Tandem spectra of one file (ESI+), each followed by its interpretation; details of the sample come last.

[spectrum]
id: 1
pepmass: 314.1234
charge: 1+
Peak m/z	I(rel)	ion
57.0706	10	C4H9+
60.0451	8	C2H6NO+
70.0657	100	C4H8N+
71.0861	6	C5H11+
72.0813	15	C4H10N+
84.0449	11	C4H6NO+
84.0812	54	C5H10N+
86.0968	13	C5H12N+
91.0546	6	C7H7+
95.0859	6	C7H11+
110.0715	18
116.0709	5	C5H10NO2+
129.1022	30
130.0864	11	C6H12NO2+
137.0459	6
141.1021	6
147.1128	11
156.9743	6
169.0965	5
171.0248	5
176.9997	7
180.9040	5
181.9791	8
184.0734	25	C9H12O4+•
213.0003	6
244.1648	7
295.0189	5
296.1125	8	C14H18NO6+
Interpretation: Tentative composition C14H20NO7+. This spectrum alone may not be enough to confirm it. Estimated probability 0.70. It comes off at 23 s.
Possible structures for C14H19NO7 [M+H]+ (probability): Tyramine glucuronide, NCCc1ccc(OC2OC(C(=O)O)C(O)C(O)C2O)cc1 0.18; not listed 0.82

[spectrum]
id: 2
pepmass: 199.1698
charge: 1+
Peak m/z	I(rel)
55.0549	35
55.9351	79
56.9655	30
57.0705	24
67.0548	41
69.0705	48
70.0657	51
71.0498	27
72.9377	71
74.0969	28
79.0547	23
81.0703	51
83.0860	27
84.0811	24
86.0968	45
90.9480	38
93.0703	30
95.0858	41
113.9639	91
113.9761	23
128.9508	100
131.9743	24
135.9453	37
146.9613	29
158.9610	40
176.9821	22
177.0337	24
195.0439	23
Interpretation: Low-mass fragments fit 95.0858 C7H11+, 83.0860 C6H11+, 81.0703 C6H9+, 71.0498 C4H7O+, 69.0705 C5H9+, 67.0548 C5H7+, 57.0705 C4H9+, 55.0549 C4H7+. Formula: undetermined. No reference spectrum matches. It comes off at 98 s.

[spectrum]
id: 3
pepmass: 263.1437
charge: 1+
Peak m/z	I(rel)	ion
55.0549	4	C4H7+
56.0502	7	C3H6N+
60.0451	4	C2H6NO+
67.0547	4	C5H7+
69.0704	3
70.0657	54	C4H8N+
72.0813	19	C4H10N+
74.0606	3
81.0703	4	C6H9+
84.0448	8	C4H6NO+
84.0812	32	C5H10N+
86.0968	100	C5H12N+
87.1000	5
91.0546	2
95.0858	4
102.0549	3
104.0530	6	C4H10NS+
110.0714	10
116.0707	5	C5H10NO2+
120.0808	12	C8H10N+
129.1022	15	C6H13N2O+
130.0862	3
133.0316	3
147.1127	3
150.0581	14	C5H12NO2S+
175.1189	2
188.0704	3
263.1423	8	precursor
Interpretation: [M+H]+ of C11H22N2O3S; a weak lead is Leu-met, CSCCC(NC(=O)C(N)CC(C)C)C(=O)O or something close to it. Likely class: Carboxylic acids and derivatives. Estimated probability 0.69. It comes off at 126 s.

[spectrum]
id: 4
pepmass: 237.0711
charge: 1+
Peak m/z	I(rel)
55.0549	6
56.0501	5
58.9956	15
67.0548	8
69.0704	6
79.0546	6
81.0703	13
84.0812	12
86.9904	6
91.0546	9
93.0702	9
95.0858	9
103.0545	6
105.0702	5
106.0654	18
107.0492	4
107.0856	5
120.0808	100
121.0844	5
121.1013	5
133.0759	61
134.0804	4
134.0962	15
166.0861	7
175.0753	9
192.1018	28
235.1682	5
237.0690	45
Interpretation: Low-mass fragments fit 133.0759 C8H9N2+, 120.0808 C8H10N+, 106.0654 C7H8N+, 105.0702 C8H9+, 103.0545 C8H7+, 95.0858 C7H11+, 93.0702 C7H9+, 91.0546 C7H7+, 84.0812 C5H10N+, 81.0703 C6H9+, 79.0546 C6H7+, 69.0704 C5H9+, 67.0548 C5H7+, 55.0549 C4H7+. Formula: undetermined. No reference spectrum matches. It comes off at 142 s.

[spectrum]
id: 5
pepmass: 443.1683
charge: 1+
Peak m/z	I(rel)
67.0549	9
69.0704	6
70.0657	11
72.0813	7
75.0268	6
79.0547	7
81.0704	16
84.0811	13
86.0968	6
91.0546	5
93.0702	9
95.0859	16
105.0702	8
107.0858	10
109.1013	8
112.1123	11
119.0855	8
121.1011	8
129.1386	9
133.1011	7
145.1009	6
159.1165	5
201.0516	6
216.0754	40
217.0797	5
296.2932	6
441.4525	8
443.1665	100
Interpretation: Low-mass fragments fit 159.1165 C12H15+, 145.1009 C11H13+, 133.1011 C10H13+, 129.1386 C7H17N2+, 121.1011 C9H13+, 119.0855 C9H11+, 112.1123 C7H14N+, 109.1013 C8H13+, 107.0858 C8H11+, 105.0702 C8H9+, 95.0859 C7H11+, 93.0702 C7H9+, 91.0546 C7H7+, 86.0968 C5H12N+, 84.0811 C5H10N+, 81.0704 C6H9+, 79.0547 C6H7+, 72.0813 C4H10N+, 70.0657 C4H8N+, 69.0704 C5H9+, 67.0549 C5H7+. Ranked ion formulas (unconfirmed): C19H27N2O10+ (92% of fragment height). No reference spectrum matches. It comes off at 160 s.

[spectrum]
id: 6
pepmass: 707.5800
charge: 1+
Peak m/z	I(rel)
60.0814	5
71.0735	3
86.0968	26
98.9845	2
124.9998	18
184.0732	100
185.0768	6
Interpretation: Tentatively the lipid PC O-31:0 (C39H80NO7P, [M+H]+). The selected precursor is its M+1 isotope peak. Estimated probability 0.54. It comes off at 249 s.

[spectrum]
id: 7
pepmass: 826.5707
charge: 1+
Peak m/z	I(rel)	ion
60.0814	6	C3H10N+
67.0548	2
71.0735	3
86.0968	32	C5H12N+
87.1001	2
98.9843	4
104.1073	2
120.9662	3
124.9997	21
146.9816	2
164.0080	3
184.0731	100
185.0766	8
186.0775	2
Interpretation: Tentative composition C47H82NNaO7P+. Likely class: Glycerophospholipids. Estimated probability 0.74. It comes off at 271 s.

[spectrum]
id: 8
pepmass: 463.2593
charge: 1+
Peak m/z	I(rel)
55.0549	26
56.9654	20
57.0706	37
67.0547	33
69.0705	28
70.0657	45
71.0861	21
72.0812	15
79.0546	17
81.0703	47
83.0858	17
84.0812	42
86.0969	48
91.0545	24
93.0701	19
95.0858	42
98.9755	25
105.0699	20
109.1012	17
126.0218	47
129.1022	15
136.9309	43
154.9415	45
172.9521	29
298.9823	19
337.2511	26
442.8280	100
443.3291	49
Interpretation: Low-mass fragments fit 109.1012 C8H13+, 105.0699 C8H9+, 95.0858 C7H11+, 93.0701 C7H9+, 91.0545 C7H7+, 86.0969 C5H12N+, 84.0812 C5H10N+, 83.0858 C6H11+, 81.0703 C6H9+, 79.0546 C6H7+, 72.0812 C4H10N+, 71.0861 C5H11+, 70.0657 C4H8N+, 69.0705 C5H9+, 67.0547 C5H7+, 57.0706 C4H9+, 55.0549 C4H7+. Formula: undetermined. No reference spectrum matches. It comes off at 355 s.

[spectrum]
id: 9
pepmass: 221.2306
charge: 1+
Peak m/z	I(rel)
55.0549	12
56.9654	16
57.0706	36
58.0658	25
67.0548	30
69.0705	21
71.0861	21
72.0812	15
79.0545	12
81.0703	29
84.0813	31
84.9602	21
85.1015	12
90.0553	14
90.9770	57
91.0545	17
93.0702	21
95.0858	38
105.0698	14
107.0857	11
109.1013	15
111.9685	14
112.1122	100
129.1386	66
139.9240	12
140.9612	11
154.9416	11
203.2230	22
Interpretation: Formula: undetermined. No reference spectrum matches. It comes off at 360 s.

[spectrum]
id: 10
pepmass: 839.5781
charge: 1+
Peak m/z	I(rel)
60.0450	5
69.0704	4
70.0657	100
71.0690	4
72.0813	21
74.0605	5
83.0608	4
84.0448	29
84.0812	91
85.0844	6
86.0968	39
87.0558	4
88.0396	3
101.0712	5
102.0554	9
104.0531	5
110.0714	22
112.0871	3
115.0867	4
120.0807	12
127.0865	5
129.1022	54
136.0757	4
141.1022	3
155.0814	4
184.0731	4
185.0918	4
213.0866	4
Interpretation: Low-mass fragments fit 120.0807 C8H10N+, 110.0714 C5H8N3+, 102.0554 C4H8NO2+, 86.0968 C5H12N+, 84.0812 C5H10N+, 84.0448 C4H6NO+, 72.0813 C4H10N+, 70.0657 C4H8N+. Formula: undetermined. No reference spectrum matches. It comes off at 370 s.

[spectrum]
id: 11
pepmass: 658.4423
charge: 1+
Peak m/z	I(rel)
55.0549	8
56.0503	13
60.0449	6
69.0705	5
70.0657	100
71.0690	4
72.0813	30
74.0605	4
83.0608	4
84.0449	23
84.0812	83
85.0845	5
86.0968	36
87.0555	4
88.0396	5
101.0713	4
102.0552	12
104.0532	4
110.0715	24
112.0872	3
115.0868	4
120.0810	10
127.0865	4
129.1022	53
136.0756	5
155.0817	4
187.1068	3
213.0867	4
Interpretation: Low-mass fragments fit 120.0810 C8H10N+, 110.0715 C5H8N3+, 102.0552 C4H8NO2+, 88.0396 C3H6NO2+, 86.0968 C5H12N+, 84.0812 C5H10N+, 84.0449 C4H6NO+, 72.0813 C4H10N+, 70.0657 C4H8N+, 60.0449 C2H6NO+, 56.0503 C3H6N+, 55.0549 C4H7+. Ranked ion formulas (unconfirmed): C37H60N3O7+ (95% of fragment height). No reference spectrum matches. It comes off at 374 s.

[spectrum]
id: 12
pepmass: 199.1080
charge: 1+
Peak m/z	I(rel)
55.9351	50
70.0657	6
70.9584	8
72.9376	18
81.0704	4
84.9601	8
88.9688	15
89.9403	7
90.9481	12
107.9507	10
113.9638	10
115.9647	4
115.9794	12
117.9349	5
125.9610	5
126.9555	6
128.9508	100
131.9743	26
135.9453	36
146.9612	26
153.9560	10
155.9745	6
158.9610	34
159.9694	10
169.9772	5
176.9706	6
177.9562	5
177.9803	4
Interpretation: Tentative composition C9H15N2O3+. This spectrum alone may not be enough to confirm it. Much of the strong signal is not assigned to this ion. It comes off at 385 s.

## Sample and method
Source: Mus musculus
Acquired on: Q Exactive Plus
Preparation in this study: Tissue homogenized in water, extracted with 50% methanol then 3:1 dichloromethane-methanol; C8 reverse-phase LC, Q Exactive Plus, positive mode data-dependent MS2.
Sample metadata: treatment: benznidazole; time: 10 days of treatment; intestine segment position: B; health: acute Chagas disease (T. cruzi infected); material: large intestine tissue
Title: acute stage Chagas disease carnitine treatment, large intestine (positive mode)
